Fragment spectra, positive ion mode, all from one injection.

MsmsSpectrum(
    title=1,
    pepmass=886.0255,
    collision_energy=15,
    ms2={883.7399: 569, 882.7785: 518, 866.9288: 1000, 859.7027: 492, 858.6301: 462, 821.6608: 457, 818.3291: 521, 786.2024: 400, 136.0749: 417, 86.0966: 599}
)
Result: By mass alone: 86.0966 C5H12N+. The spectrum may be mixed. Observed at 539 s.

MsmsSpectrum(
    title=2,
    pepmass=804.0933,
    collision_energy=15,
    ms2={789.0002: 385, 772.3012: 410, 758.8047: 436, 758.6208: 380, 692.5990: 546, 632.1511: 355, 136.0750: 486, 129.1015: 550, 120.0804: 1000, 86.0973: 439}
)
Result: By mass alone: 86.0973 C5H12N+. The spectrum may be mixed. Observed at 539 s.

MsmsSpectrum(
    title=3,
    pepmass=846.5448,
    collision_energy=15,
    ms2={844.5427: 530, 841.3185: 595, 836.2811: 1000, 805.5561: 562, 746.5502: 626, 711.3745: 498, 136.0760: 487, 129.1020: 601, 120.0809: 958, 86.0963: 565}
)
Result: By mass alone: 86.0963 C5H12N+. The spectrum may be mixed. Observed at 540 s.

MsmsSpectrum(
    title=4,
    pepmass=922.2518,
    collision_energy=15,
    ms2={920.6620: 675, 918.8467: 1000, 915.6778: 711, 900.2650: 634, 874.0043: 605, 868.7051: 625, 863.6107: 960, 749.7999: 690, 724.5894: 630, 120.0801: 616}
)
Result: Composition C31H55N7O17P3S+; not identified further. This scan alone may not settle the call. Some main peaks are unassigned, so the spectrum may be mixed. The spectrum may be mixed. Observed at 541 s.

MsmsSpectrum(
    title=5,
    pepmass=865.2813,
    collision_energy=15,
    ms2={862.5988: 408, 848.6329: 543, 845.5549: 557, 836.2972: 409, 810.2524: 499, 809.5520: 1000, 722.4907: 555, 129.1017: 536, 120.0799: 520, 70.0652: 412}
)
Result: By mass alone: 70.0652 C4H8N+. The spectrum may be mixed. Observed at 543 s.

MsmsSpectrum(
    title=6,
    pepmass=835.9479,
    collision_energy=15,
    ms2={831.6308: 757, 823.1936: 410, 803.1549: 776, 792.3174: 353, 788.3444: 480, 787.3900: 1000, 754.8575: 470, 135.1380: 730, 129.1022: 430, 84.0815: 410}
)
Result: By mass alone: 84.0815 C5H10N+. The spectrum may be mixed. Observed at 546 s.

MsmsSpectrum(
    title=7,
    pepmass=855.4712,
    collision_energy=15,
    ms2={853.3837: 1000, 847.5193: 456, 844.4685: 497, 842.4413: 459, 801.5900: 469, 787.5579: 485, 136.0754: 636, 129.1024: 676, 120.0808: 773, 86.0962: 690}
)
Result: By mass alone: 86.0962 C5H12N+. The spectrum may be mixed. Observed at 550 s.

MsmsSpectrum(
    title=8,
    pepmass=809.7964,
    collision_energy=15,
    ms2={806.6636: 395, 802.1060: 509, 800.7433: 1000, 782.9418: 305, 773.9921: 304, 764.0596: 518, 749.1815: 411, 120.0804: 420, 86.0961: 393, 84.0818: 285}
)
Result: By mass alone: 86.0961 C5H12N+, 84.0818 C5H10N+. The spectrum may be mixed. Observed at 556 s.

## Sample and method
Mass spectrometer: Waters SYNAPT G2-S
